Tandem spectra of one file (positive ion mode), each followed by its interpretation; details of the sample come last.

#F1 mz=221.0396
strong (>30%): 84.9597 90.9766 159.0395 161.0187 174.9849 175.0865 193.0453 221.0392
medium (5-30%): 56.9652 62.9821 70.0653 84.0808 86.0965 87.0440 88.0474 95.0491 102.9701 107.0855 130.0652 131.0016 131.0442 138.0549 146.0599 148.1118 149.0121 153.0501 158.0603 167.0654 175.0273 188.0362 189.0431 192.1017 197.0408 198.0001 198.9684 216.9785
Neutral losses: CO to 193.0453, C2H4O2 to 161.0187. Small ions: 130.0652 C9H8N+, 95.0491 C6H7O+. Possible markers: 130.0652 (indole methylene). No confident formula. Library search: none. RT = 1.0 min

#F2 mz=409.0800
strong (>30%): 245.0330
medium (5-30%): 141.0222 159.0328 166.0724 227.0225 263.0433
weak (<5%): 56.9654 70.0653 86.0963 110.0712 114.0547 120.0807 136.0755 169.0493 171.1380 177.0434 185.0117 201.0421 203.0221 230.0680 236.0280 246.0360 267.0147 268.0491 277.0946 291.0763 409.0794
Small ions: 166.0724 C6H8N5O+. Candidate ion formulas, none certain: C16H17N4O7S+ (92% of fragment height). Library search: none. RT = 0.8 min

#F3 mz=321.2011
strong (>30%): 86.0964 [C5H12N+] 144.1017 [C7H14NO2+] 190.1071 [C8H16NO4+] 221.0331
medium (5-30%): 84.0807 [C5H10N+] 85.0647 [C5H9O+] 102.0912 [C5H12NO+] 132.1017 [C6H14NO2+] 133.0170 148.0965 [C6H14NO3+] 151.0275 177.0433 187.1439 [C9H19N2O2+] 203.0221 303.0737
weak (<5%): 56.9651 60.0447 70.9806 87.0996 101.0707 115.0063 130.0861 145.1052 159.0327 163.0274 189.0431 191.0760 191.1106 195.0538 201.0603 205.0555 207.0535 222.0366 237.1596 239.0435 239.1124
Tentative composition C14H29N2O6+. RT = 0.4 min

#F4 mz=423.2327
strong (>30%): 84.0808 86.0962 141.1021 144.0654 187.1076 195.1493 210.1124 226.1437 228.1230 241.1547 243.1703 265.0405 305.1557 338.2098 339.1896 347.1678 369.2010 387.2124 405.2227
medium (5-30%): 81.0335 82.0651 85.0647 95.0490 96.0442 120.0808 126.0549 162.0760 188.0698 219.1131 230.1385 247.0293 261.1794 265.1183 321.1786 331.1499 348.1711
Neutral losses: H2O to 405.2227, 2 H2O to 387.2124, 3 H2O to 369.2010, C6H12O6 to 243.1703. Small ions: 162.0760 C6H12NO4+, 144.0654 C6H10NO3+, 141.1021 C7H13N2O+, 126.0549 C6H8NO2+, 120.0808 C8H10N+, 96.0442 C5H6NO+, 95.0490 C6H7O+, 86.0962 C5H12N+, 85.0647 C5H9O+, 84.0808 C5H10N+, 82.0651 C5H8N+, 81.0335 C5H5O+. Possible markers: 120.0808 (phenylalanine immonium), 86.0962 (leucine or isoleucine immonium), 84.0808 (lysine or pipecolate immonium). No confident formula. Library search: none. RT = 0.9 min

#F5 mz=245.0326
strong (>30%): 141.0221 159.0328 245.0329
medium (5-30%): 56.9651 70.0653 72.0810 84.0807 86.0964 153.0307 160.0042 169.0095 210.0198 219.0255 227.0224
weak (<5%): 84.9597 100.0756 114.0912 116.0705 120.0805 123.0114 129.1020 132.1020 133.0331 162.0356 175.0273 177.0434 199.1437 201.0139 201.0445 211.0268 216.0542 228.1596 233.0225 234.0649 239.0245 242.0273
Neutral losses: H2O to 227.0224, C3H2O3 to 159.0328. Small ions: 70.0653 C4H8N+. No confident formula. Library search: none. RT = 0.8 min

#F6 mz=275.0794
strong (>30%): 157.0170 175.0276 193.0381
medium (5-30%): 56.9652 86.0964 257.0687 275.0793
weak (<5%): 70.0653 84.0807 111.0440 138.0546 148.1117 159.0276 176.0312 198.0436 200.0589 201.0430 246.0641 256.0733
Reads as metal adduct ion. RT = 0.4 min

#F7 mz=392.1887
strong (>30%): 392.1888 [precursor]
medium (5-30%): 86.0964 [C5H12N+] 149.0233 [C8H5O3+] 303.1403 [C12H24NaO7+ loss of C3H7NO2] 347.1678 [C14H28NaO8+ loss of CH3NO]
weak (<5%): 57.0703 [C4H9+] 70.0652 [C4H8N+] 71.0858 [C5H11+] 72.0809 [C4H10N+] 74.0604 84.0808 [C5H10N+] 85.0650 88.0392 89.0595 127.0863 130.0859 [C6H12NO2+] 132.1017 [C6H14NO2+] 143.1176 148.0969 150.0266 158.1173 [C8H16NO2+] 167.0336 [C8H7O4+] 169.0972 189.1227 204.1225 [C9H18NO4+] 214.0741 261.1314 [C10H22NaO6+] 301.1616 [C13H26NaO6+ loss of C2H5NO3] 304.1452 331.1716 [C14H28NaO7+ loss of CH3NO2] 348.1644 348.2031 355.1844 374.1775 [C15H29NNaO8+ loss of H2O] 375.1628 [C15H28NaO9+ loss of NH3]
C15H31NNaO9+; most likely C15H31NO9 as [M+Na]+. No structure assigned. Likely class: Carboxylic acids and derivatives. This ion alone may not settle the call. RT = 0.6 min

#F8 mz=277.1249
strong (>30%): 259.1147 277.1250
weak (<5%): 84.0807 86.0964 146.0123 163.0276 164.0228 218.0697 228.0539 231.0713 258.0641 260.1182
Neutral losses: H2O to 259.1147. Candidate ion formulas, none certain: C16H21O2S+ (42% of fragment height). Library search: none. RT = 0.5 min

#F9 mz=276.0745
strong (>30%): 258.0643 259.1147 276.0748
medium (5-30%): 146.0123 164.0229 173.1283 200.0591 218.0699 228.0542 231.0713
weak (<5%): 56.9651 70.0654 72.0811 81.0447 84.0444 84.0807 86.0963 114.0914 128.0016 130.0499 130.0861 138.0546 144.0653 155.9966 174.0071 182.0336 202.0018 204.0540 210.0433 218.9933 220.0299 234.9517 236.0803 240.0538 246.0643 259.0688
Neutral losses: H2O to 258.0643. Small ions: 130.0861 C6H12NO2+, 86.0963 C5H12N+, 84.0807 C5H10N+. No confident formula. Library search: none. RT = 0.5 min

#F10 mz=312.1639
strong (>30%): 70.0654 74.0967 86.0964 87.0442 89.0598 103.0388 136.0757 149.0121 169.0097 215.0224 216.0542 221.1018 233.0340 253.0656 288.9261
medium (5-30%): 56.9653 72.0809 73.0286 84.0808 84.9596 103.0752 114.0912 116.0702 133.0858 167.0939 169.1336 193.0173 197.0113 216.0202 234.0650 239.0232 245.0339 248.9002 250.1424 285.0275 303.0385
Neutral losses: C3H9NO2 to 221.1018. Small ions: 136.0757 C8H10NO+, 116.0702 C5H10NO2+, 114.0912 C6H12NO+, 103.0752 C5H11O2+, 103.0388 C4H7O3+, 89.0598 C4H9O2+, 87.0442 C4H7O2+, 86.0964 C5H12N+, 84.0808 C5H10N+, 74.0967 C4H12N+, 73.0286 C3H5O2+, 72.0809 C4H10N+, 70.0654 C4H8N+. Possible markers: 136.0757 (tyrosine immonium), 89.0598 (polyethylene glycol unit), 86.0964 (leucine or isoleucine immonium). No confident formula. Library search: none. RT = 0.9 min

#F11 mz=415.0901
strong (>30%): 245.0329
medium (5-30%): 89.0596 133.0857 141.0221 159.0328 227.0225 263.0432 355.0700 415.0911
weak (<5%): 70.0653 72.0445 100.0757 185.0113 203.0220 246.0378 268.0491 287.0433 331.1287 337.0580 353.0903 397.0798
Reads as metal adduct ion. RT = 0.8 min

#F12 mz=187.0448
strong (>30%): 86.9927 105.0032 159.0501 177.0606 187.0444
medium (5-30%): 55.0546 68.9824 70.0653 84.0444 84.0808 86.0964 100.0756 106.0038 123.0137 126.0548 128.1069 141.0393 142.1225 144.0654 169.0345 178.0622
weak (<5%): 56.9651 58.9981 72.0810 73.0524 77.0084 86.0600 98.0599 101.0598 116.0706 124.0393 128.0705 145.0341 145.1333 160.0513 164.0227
Neutral losses: H2O to 169.0345, CO to 159.0501. No confident formula. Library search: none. RT = 0.4 min

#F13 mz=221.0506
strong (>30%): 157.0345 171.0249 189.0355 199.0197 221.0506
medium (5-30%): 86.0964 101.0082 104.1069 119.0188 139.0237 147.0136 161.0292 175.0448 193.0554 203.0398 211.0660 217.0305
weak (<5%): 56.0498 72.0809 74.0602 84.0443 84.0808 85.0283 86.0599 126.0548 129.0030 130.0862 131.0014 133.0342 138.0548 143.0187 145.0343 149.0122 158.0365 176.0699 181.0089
Neutral losses: CO to 193.0554, CH2O2 to 175.0448, CH2O2 + H2O to 157.0345. No confident formula. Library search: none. RT = 0.3 min

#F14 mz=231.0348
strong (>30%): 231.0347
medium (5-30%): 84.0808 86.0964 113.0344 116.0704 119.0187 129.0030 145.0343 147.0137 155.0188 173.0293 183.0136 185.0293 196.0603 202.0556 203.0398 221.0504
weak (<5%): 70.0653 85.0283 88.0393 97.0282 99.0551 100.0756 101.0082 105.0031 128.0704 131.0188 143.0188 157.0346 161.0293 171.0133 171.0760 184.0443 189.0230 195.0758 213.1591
Neutral losses: CO to 203.0398, CH2O2 to 185.0293, C2H2O3 to 157.0346, C3H2O3 to 145.0343. No confident formula. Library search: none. RT = 0.3 min

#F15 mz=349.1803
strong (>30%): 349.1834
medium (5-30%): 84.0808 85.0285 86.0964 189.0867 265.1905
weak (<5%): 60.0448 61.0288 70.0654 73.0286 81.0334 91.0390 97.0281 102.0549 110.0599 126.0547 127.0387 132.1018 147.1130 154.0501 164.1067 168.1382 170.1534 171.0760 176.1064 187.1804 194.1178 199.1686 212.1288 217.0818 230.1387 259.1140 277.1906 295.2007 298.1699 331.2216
Small ions: 171.0760 C7H11N2O3+, 168.1382 C10H18NO+, 164.1067 C10H14NO+, 147.1130 C6H15N2O2+, 132.1018 C6H14NO2+, 127.0387 C6H7O3+, 126.0547 C6H8NO2+, 110.0599 C6H8NO+, 102.0549 C4H8NO2+, 97.0281 C5H5O2+, 91.0390 C3H7O3+, 86.0964 C5H12N+, 85.0285 C4H5O2+, 84.0808 C5H10N+, 81.0334 C5H5O+, 73.0286 C3H5O2+, 70.0654 C4H8N+, 61.0288 C2H5O2+, 60.0448 C2H6NO+. Possible markers: 86.0964 (leucine or isoleucine immonium), 84.0808 (lysine or pipecolate immonium). No confident formula. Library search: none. RT = 0.9 min

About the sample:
Source: Homo sapiens
MS platform: Q Exactive
Study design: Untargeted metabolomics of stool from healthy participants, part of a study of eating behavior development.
Method: C18 RP-UHPLC, Q Exactive, positive mode
Extract: ethanol-water (9:1)
Material: stool
Clinical group: healthy
Data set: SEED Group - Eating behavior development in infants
Keywords: Metabolomics
